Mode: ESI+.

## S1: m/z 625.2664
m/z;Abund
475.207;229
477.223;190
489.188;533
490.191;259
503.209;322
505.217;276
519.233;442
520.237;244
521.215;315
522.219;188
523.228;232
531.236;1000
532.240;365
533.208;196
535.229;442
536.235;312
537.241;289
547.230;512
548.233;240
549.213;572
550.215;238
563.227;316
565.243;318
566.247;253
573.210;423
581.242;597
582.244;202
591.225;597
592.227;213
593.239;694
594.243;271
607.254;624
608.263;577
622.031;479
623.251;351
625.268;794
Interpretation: C35H37N4O7+; most likely C35H36N4O7 as [M+H]+. No structure assigned. Class: Tetrapyrroles and derivatives. (p = 0.78). Eluted at 237 s.
Assigned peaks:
  625.268 = C35H37N4O7+ (precursor)
  608.263 = C35H36N4O6+•
  607.254 = C35H35N4O6+ (loss of H2O)
  593.239 = C34H33N4O6+ (loss of CH4O)
  591.225 = C34H31N4O6+ (loss of CH6O)
  565.243 = C33H33N4O5+ (loss of C2H4O2)
  563.227 = C33H31N4O5+ (loss of C2H6O2)
  549.213 = C32H29N4O5+ (loss of C3H8O2)
  547.230 = C30H33N3O7+•
  535.229 = C29H33N3O7+•
  533.208 = C33H29N2O5+ (loss of C2H8N2O2)
  531.236 = C30H33N3O6+•
  521.215 = C28H31N3O7+•
  520.237 = C33H32N2O4+•
  503.209 = C31H27N4O3+
  489.188 = C27H27N3O6+•

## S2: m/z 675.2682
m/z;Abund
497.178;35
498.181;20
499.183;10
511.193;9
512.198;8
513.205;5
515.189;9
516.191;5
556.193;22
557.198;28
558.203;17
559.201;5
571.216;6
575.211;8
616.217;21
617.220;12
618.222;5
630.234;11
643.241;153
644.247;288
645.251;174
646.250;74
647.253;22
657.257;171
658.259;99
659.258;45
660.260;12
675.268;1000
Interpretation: Neutral losses: H2O to 657.257, CH4O to 643.241. No confident formula. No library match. Eluted at 179 s.

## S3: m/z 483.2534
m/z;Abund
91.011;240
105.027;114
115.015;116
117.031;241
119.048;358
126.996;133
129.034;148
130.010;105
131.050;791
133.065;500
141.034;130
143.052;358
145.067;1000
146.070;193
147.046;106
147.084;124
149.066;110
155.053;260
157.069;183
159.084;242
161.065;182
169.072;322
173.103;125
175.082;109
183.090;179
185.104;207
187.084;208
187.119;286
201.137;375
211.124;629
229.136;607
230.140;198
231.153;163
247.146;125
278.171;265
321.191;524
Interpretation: Low-mass fragments fit 173.103 C6H13N4O2+, 169.072 C6H9N4O2+. No confident formula. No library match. Eluted at 167 s.

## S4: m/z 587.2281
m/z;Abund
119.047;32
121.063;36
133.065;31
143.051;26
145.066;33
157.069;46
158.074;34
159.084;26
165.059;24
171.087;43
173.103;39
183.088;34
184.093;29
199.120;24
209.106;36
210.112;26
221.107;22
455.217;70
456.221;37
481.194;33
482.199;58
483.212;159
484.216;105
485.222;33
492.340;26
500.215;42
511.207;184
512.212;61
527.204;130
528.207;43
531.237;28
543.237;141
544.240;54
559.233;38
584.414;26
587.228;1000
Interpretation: Neutral losses: CO to 559.233, CO2 to 543.237. No confident formula. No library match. Eluted at 247 s.

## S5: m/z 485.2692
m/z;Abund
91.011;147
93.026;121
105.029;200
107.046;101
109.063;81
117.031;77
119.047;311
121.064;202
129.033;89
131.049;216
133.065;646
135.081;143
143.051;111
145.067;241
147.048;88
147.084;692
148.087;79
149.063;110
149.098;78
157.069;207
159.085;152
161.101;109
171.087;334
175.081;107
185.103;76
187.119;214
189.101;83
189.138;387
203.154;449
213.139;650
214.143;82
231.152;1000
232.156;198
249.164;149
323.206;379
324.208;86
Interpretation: Low-mass fragments fit 171.087 C6H11N4O2+, 135.081 C9H11O+. No confident formula. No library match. Eluted at 172 s.

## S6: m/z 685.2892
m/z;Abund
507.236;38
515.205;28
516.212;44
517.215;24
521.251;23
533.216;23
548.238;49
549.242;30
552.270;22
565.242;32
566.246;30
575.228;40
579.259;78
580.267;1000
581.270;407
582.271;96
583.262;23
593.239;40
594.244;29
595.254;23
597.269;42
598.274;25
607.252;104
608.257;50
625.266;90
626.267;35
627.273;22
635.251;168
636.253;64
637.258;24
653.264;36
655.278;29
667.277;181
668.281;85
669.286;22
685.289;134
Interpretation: C37H41N4O9+; most likely C37H40N4O9 as [M+H]+. No structure assigned. Eluted at 222 s.

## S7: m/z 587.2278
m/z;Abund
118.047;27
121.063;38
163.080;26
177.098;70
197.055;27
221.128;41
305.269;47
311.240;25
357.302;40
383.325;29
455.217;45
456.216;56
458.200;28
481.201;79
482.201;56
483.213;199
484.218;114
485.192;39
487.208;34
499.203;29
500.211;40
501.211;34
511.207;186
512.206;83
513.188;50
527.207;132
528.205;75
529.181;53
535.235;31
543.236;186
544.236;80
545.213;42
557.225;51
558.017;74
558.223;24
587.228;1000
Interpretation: Neutral losses: CO2 to 543.236, C2H4O2 to 527.207. No confident formula. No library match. Eluted at 226 s.

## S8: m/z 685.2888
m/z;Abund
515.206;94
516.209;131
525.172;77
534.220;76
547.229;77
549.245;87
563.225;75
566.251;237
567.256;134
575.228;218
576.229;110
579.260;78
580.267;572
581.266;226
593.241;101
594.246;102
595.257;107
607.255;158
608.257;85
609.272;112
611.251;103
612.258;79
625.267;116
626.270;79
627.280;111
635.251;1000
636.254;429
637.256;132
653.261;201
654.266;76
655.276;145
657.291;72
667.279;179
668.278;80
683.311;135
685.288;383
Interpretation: C37H41N4O9+; most likely C37H40N4O9 as [M+H]+. No structure assigned. (p = 0.76). Eluted at 225 s.
Assigned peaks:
  685.288 = C37H41N4O9+ (precursor)
  657.291 = C36H41N4O8+ (loss of CO)
  655.276 = C36H39N4O8+ (loss of CH2O)
  653.261 = C36H37N4O8+ (loss of CH4O)
  635.251 = C36H35N4O7+ (loss of CH6O2)
  627.280 = C35H39N4O7+ (loss of C2H2O2)
  611.251 = C34H35N4O7+ (loss of C3H6O2)
  607.255 = C35H35N4O6+ (loss of C2H6O3)
  594.246 = C31H36N3O9+ (loss of C6H5N)
  593.241 = C34H33N4O6+ (loss of C3H8O3)
  581.266 = C35H37N2O6+
  567.256 = C30H37N3O8+•
  566.251 = C30H36N3O8+
  516.209 = C26H32N2O9+•
  515.206 = C31H31O7+

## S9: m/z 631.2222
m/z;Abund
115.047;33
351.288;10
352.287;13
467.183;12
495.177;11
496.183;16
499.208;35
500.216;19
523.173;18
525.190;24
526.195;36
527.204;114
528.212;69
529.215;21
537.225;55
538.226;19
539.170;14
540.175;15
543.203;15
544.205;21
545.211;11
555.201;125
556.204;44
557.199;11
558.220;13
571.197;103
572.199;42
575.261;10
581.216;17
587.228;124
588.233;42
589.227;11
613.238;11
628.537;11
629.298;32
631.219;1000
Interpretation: C36H31N4O7+; most likely C36H30N4O7 as [M+H]+. No structure assigned. Eluted at 235 s.

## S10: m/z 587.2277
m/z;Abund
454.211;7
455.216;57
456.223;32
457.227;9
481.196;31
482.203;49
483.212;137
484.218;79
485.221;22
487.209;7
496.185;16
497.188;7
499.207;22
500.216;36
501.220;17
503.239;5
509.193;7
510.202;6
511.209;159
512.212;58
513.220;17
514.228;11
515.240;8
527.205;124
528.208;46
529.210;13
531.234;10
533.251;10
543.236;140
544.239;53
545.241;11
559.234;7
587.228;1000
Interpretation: Neutral losses: CO2 to 543.236, C2H4O2 to 527.205. Formula candidates: C26H39N2O11S+ 0.29. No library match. Eluted at 239 s.

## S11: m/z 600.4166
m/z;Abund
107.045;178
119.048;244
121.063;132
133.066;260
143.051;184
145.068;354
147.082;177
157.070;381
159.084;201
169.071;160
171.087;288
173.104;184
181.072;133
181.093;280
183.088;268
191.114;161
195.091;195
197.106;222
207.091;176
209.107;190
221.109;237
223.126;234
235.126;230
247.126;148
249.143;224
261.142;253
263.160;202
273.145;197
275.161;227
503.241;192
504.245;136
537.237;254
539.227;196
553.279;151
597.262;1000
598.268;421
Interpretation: Low-mass fragments fit 173.104 C6H13N4O2+, 171.087 C6H11N4O2+. No confident formula. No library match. Eluted at 223 s.

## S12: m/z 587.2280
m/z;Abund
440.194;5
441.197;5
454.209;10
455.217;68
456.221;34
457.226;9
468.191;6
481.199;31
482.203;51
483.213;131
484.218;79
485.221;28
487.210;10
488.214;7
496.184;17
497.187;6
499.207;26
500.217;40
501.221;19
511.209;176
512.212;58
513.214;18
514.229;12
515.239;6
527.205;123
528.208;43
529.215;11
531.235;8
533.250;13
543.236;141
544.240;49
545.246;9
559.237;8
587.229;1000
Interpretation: Neutral losses: CO2 to 543.236, C2H4O2 to 527.205. Formula candidates: C26H39N2O11S+ 0.32. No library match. Eluted at 243 s.

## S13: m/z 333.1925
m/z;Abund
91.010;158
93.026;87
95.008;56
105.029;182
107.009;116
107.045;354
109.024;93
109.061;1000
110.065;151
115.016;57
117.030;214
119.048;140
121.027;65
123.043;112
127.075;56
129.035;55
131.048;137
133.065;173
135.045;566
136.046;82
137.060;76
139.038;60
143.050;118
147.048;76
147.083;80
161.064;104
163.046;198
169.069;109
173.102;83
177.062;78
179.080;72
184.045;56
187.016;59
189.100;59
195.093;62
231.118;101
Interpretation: Low-mass fragments fit 127.075 C7H11O2+. No confident formula. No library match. Eluted at 179 s.

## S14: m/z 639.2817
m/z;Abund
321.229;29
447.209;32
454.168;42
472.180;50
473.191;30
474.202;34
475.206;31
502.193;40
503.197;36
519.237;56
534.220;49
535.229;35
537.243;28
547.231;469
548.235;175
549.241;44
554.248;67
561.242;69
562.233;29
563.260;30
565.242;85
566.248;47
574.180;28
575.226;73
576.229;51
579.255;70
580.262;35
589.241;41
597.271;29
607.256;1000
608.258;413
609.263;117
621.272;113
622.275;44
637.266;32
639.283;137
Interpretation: C36H39N4O7+; most likely C36H38N4O7 as [M+H]+. No structure assigned. Class: Tetrapyrroles and derivatives. (p = 0.76). Eluted at 224 s.
Ranked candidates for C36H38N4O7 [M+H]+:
  19% C=CC1=C(C)C(C=C2N=C(C3=c4[nH]c(=Cc5[nH]c(C=O)c(C)c5CC)c(C)c4C(=O)C3C(=O)OC)C(CCC(=O)OC)C2C)=NC1=O
  7% C=Cc1c2[nH]c(c1CO)C=C1NC(=C3c4[nH]c(c(C)c4C(=O)C3C(=O)OC)C=c3[nH]c(c(C=O)c3CC)=C2)C(CCC(=O)OC)C1C
  5% C=Cc1c2[nH]c(c1C)C=C1NC(=C3c4[nH]c(c(CO)c4C(=O)C3C(=O)OC)C=c3[nH]c(c(C=O)c3CC)=C2)C(CCC(=O)OC)C1C
  69% other
Assigned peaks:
  639.283 = C36H39N4O7+ (precursor)
  621.272 = C36H37N4O6+ (loss of H2O)
  607.256 = C35H35N4O6+ (loss of CH4O)
  547.231 = C30H33N3O7+•

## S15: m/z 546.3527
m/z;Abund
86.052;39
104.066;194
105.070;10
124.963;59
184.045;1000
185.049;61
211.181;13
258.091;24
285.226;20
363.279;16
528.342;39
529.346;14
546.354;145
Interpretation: Formula candidates: C26H54NNaO7P+ 0.71. The first would be C26H54NO7P as [M+Na]+. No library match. Eluted at 204 s.

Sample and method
Species: Pseudo-nitzschia multistriata
Mass spectrometer: impact HD
Material: cells (endometabolome)
Data set: Pseudo-nitzschia multistriata
